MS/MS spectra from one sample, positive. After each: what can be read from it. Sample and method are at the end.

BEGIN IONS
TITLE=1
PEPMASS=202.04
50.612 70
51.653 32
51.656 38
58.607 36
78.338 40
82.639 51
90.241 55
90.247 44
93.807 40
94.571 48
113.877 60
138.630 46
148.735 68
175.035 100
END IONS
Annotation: Reads as inorganic or metal-containing ion. This scan alone may not settle the call. (p = 0.78). Retention time: 0.1 min.

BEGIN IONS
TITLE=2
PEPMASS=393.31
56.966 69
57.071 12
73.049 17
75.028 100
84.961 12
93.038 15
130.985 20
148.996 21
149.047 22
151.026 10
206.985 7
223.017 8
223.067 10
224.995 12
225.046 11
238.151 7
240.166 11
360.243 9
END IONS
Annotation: Reads as siloxane background ion. This scan alone may not settle the call. (p = 0.93). Retention time: 1.4 min.

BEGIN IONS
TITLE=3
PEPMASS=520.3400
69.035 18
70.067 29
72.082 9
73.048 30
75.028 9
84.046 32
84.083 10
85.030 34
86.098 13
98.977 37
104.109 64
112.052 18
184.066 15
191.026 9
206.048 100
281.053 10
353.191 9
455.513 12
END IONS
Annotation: Reads as siloxane background ion. This scan alone may not settle the call. (p = 0.93). Retention time: 2.6 min.

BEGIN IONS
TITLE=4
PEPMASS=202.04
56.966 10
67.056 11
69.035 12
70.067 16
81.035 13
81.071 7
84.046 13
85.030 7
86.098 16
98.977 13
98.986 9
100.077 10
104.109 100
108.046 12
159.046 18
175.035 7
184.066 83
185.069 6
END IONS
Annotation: Reads as inorganic or metal-containing ion. This scan alone may not settle the call. (p = 0.78). Retention time: 2.8 min.

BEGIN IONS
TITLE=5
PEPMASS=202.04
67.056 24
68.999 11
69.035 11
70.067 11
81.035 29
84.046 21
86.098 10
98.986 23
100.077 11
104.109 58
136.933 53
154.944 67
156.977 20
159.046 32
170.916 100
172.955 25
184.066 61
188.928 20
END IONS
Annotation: Reads as inorganic or metal-containing ion. This scan alone may not settle the call. (p = 0.78). Retention time: 3.2 min.

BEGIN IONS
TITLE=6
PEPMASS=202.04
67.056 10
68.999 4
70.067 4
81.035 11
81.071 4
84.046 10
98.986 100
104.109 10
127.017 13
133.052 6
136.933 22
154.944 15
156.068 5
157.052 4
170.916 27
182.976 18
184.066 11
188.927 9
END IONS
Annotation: Reads as inorganic or metal-containing ion. This scan alone may not settle the call. (p = 0.78). Retention time: 3.9 min.

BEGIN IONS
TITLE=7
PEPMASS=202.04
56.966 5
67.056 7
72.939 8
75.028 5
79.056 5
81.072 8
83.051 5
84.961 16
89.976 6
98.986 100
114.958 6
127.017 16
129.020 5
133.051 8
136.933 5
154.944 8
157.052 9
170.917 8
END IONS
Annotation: Reads as inorganic or metal-containing ion. This scan alone may not settle the call. (p = 0.78). Retention time: 4.9 min.

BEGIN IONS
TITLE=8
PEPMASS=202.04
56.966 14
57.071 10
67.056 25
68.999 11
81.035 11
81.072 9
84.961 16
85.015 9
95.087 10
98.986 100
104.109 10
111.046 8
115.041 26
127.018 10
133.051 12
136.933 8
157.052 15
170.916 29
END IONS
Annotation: Reads as inorganic or metal-containing ion. This scan alone may not settle the call. (p = 0.78). Retention time: 5.3 min.

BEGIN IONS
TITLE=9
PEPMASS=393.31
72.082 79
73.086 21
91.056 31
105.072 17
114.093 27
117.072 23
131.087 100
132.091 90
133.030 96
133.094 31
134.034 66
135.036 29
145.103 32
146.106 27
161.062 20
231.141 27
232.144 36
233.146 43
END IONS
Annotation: Reads as siloxane background ion. This scan alone may not settle the call. (p = 0.92). Retention time: 13.5 min.

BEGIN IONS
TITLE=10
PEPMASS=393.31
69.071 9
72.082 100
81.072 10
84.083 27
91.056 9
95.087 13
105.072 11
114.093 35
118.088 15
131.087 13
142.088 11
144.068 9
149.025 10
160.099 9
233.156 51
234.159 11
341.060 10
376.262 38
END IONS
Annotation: Reads as siloxane background ion. This scan alone may not settle the call. (p = 0.93). Retention time: 14.2 min.

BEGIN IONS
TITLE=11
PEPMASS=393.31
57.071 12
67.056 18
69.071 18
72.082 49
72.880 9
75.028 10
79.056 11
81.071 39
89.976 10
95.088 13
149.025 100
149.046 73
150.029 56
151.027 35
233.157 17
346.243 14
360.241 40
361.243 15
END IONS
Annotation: Reads as siloxane background ion. This scan alone may not settle the call. (p = 0.93). Retention time: 14.9 min.

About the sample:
Organisms in the study include: Bacteria, Fungi
Acquired on: Q Exactive Plus
Study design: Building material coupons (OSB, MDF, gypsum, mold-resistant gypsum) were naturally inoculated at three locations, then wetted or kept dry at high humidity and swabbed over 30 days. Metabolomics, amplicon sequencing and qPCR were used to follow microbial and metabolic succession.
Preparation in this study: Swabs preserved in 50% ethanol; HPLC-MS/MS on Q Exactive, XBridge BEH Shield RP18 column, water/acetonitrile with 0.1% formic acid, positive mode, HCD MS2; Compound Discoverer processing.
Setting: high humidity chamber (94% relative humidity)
Material: building material coupon swab
Study: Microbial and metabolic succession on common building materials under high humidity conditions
